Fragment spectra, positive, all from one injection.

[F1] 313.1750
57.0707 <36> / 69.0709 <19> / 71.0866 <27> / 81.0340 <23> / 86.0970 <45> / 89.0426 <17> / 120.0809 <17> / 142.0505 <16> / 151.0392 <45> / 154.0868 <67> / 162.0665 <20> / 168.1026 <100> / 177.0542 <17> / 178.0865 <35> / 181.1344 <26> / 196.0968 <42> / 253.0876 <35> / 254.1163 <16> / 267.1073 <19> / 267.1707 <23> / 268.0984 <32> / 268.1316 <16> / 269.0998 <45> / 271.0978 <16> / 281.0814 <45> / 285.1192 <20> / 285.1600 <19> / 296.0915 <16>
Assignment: Precursor loses CH2O2 to 267.1707, C5H8O4 to 181.1344. By mass alone: 162.0665 C8H8N3O+, 154.0868 C8H12NO2+, 151.0392 C8H7O3+, 142.0505 C6H8NO3+, 120.0809 C8H10N+, 86.0970 C5H12N+, 81.0340 C5H5O+, 57.0707 C4H9+. Often a marker: 120.0809 (phenylalanine immonium), 86.0970 (leucine or isoleucine immonium); isomers are possible. Observed at 626 s.

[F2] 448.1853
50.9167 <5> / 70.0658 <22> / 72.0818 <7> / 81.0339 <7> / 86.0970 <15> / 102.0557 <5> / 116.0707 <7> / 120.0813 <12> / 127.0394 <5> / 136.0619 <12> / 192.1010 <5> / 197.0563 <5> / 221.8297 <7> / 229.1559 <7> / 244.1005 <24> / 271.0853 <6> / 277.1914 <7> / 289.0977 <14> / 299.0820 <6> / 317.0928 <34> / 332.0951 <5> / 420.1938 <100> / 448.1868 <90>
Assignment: By mass alone: 136.0619 C5H6N5+, 127.0394 C6H7O3+, 120.0813 C8H10N+, 116.0707 C5H10NO2+, 86.0970 C5H12N+, 81.0339 C5H5O+, 70.0658 C4H8N+. Often a marker: 86.0970 (leucine or isoleucine immonium), 70.0658 (proline immonium); isomers are possible. Observed at 626 s.

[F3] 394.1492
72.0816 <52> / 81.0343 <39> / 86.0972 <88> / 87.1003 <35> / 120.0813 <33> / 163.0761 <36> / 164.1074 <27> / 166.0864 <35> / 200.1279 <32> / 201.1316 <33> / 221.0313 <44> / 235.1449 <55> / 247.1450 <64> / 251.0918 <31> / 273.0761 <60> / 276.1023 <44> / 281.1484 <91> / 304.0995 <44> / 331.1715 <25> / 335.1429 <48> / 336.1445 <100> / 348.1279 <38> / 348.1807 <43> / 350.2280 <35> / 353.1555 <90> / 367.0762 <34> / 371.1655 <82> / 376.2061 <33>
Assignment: Tentative composition C19H24NO8+. This ion alone may not settle the call. Observed at 626 s.

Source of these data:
Source given for the study: cereal vinegar sediment (food)
Instrument: Q Exactive HF-X
This injection: method: positive mode, HSS T3, Q Exactive HF-X; material: cereal vinegar sediment; extract: 80% methanol
Title: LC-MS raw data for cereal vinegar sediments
Keywords: cereal vinegar sediment, LC-MS
MassIVE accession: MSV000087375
